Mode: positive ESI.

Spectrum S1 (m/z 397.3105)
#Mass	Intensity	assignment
397.3108	729	precursor
379.3136	999
161.1326	407	C12H17+
159.1176	318	C12H15+
149.1325	296	C11H17+
147.1169	356	C11H15+
145.1014	298	C11H13+
135.1169	273	C10H15+
133.1011	282	C10H13+
121.1012	290	C9H13+
109.1014	335	C8H13+
107.0856	263	C8H11+
95.0855	631	C7H11+
81.0702	455	C6H9+
Which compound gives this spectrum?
The ion is C27H41O2+. Retention time: 5.1 min.
Chance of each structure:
  3beta,7alpha-Dihydroxy-5-cholestenoate, CC(CCCC(C)C1CCC2C3C(O)C=C4CC(O)CCC4(C)C3CCC12C)C(=O)O as [M+H-2H2O]+: 22%
  CC(CCCC(C)C1CCC2C3C=CC4=CC(O)CCC4(C)C3CCC12C)C(=O)O as [M+H-H2O]+: 4%
  3beta,4beta-dihydroxycholest-5-en-26-oate, CC(CCCC(C)C1CCC2C3CC=C4C(O)C(O)CCC4(C)C3CCC12C)C(=O)O as [M+H-2H2O]+: 4%
  other: 70%

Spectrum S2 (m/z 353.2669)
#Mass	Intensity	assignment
353.2668	999	precursor
230.1407	59
195.1228	82
165.0909	71
133.0858	75
109.1011	55	C8H13+
107.0854	51	C8H11+
95.0857	57	C7H11+
89.0597	135
85.1013	86	C6H13+
81.0700	68	C6H9+
74.0603	122
71.0858	92	C5H11+
57.0704	70	C4H9+
What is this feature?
Best ion formula, uncertain: C19H38NaO4+. Retention time: 5.1 min.

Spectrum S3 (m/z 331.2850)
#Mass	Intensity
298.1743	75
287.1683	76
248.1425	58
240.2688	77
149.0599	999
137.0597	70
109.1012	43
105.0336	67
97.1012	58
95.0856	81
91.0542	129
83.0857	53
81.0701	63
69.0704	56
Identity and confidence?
Best ion formula, uncertain: C19H39O4+. This scan alone may not settle the call. Retention time: 5.1 min.

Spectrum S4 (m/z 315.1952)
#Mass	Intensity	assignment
315.1953	537	precursor
298.2374	74
269.1892	59	C19H25O+ (loss of CH2O2)
199.1117	60	C14H15O+
188.1151	114
187.1118	831	C13H15O+
150.0632	94
149.0598	999	C9H9O2+
105.0335	166	C7H5O+
95.0856	65	C7H11+
83.0857	47	C6H11+
81.0699	59	C6H9+
76.0395	263
69.0702	49	C5H9+
What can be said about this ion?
Ion C20H27O3+, likely [M+H]+ of C20H26O3; structure open. Retention time: 5.1 min.
Chance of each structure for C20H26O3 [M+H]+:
  CC(C)c1ccc2c(c1)C(=O)CC1C(C)(C(=O)O)CCCC21C: 25%
  CC(C)c1ccc2c(c1)C(=O)CC1C(C)(OC=O)CCCC21C: 12%
  C=C(CO)c1ccc2c(c1)CCC1C(C)(C(=O)O)CCCC21C: 7%
  Estradiol acetate, CC(=O)Oc1ccc2c(c1)CCC1C2CCC2(C)C(O)CCC12: 5%
  CC(C)c1c(O)ccc2c1C=CC1C(C)(C(=O)O)CCCC21C: 3%
  other: 48%

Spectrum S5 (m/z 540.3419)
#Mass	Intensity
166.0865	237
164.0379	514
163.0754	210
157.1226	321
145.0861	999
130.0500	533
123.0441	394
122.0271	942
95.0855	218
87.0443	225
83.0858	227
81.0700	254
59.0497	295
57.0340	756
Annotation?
Low-mass fragments fit 130.0500 C5H8NO3+, 95.0855 C7H11+, 87.0443 C4H7O2+, 83.0858 C6H11+, 81.0700 C6H9+, 59.0497 C3H7O+, 57.0340 C3H5O+. Formula candidates: C29H51NO6P+ (score 0.20, explains 100%). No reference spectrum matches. Retention time: 5.1 min.

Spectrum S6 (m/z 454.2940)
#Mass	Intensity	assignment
325.2522	46	C16H38O4P+
314.2765	50
313.2731	212	C19H37O3+
283.2822	191
282.2788	999	C18H36NO+
161.1325	42	C12H17+
149.0961	44	C10H13O+
123.0805	47	C8H11O+
123.0440	58	C7H7O2+
111.0805	48	C7H11O+
109.1013	69	C8H13+
95.0856	124	C7H11+
81.0701	53	C6H9+
62.0605	61	C2H8NO+
What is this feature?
A weak lead: LPE 16:0, C21H44NO7P, [M+H]+. Retention time: 5.1 min.

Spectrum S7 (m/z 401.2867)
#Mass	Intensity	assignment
401.2876	999	precursor
383.3312	16
369.2050	27
335.2153	22
309.2399	18	C17H34NaO3+ (loss of C3H8O3)
297.2975	39
143.9933	16
142.0320	24
130.0321	26
115.0366	332	C3H8NaO3+
112.0215	102
95.0857	30	C7H11+
81.0703	28	C6H9+
59.0608	16
Best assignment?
Best ion formula, uncertain: C20H42NaO6+. Retention time: 5.1 min.

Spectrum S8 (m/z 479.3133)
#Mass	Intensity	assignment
479.3172	999	precursor
439.3569	134
421.3475	147
306.2787	219
219.1748	134	C15H23O+
161.1328	130	C12H17+
151.0753	163	C9H11O2+
149.1324	205	C11H17+
149.0962	133	C10H13O+
135.1166	139	C10H15+
121.1011	138	C9H13+
109.1011	199	C8H13+
95.0856	199	C7H11+
81.0701	153	C6H9+
What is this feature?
The ion is C29H44NaO4+. Another ion of the same compound would help confirm this. Retention time: 5.1 min.

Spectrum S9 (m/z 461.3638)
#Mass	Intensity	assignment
191.1067	418	C12H15O2+
177.1640	370	C13H21+
161.1328	228	C12H17+
159.1169	240	C12H15+
151.0755	999	C9H11O2+
149.0961	255	C10H13O+
135.1167	325	C10H15+
121.1013	264	C9H13+
119.0855	314	C9H11+
109.1012	323	C8H13+
107.0856	326	C8H11+
95.0856	425	C7H11+
93.0700	283	C7H9+
81.0701	316	C6H9+
Which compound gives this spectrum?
Ion C29H49O4+, likely [M+H]+ of C29H48O4; structure open. Retention time: 5.1 min.

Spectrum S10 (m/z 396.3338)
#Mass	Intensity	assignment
379.3116	798
239.1488	249	C10H23O6+
175.1486	106	C13H19+
159.1173	101	C12H15+
133.0859	561	C6H13O3+
121.1011	127	C9H13+
95.0855	152	C7H11+
89.0598	999	C4H9O2+
85.1014	294	C6H13+
83.0858	136	C6H11+
81.0701	159	C6H9+
71.0858	366	C5H11+
59.0496	343	C3H7O+
57.0704	273	C4H9+
Which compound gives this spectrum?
Best ion formula, uncertain: C20H46NO6+. Retention time: 5.1 min.
Chance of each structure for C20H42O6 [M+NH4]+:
  2-[2-[2-[2-(2-decoxyethoxy)ethoxy]ethoxy]ethoxy]ethanol, CCCCCCCCCCOCCOCCOCCOCCOCCO: 6%
  CCCCCCCCC(C)OCCOCCOCCOCCOCCO: 5%
  other: 89%

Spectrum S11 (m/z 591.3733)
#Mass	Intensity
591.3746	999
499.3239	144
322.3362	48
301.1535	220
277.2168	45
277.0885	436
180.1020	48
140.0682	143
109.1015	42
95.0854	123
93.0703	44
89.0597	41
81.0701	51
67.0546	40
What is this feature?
Low-mass fragments fit 109.1015 C8H13+, 95.0854 C7H11+, 93.0703 C7H9+, 89.0597 C4H9O2+, 81.0701 C6H9+, 67.0546 C5H7+. No confident formula. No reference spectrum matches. Retention time: 5.2 min.

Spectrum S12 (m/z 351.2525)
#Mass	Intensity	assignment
351.2510	341	precursor
334.2455	126
333.2423	481	C21H33O3+ (loss of H2O)
305.2472	36
163.0754	47	C10H11O2+
149.0598	37
137.0598	27
124.0474	62
123.0441	999	C7H7O2+
111.0441	35
109.1013	25
95.0855	38
81.0701	34
57.0704	24
Best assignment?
Best ion formula, uncertain: C21H35O4+. This scan alone may not settle the call. Retention time: 5.2 min.

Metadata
Organism: Mus musculus
MS platform: Q Exactive
This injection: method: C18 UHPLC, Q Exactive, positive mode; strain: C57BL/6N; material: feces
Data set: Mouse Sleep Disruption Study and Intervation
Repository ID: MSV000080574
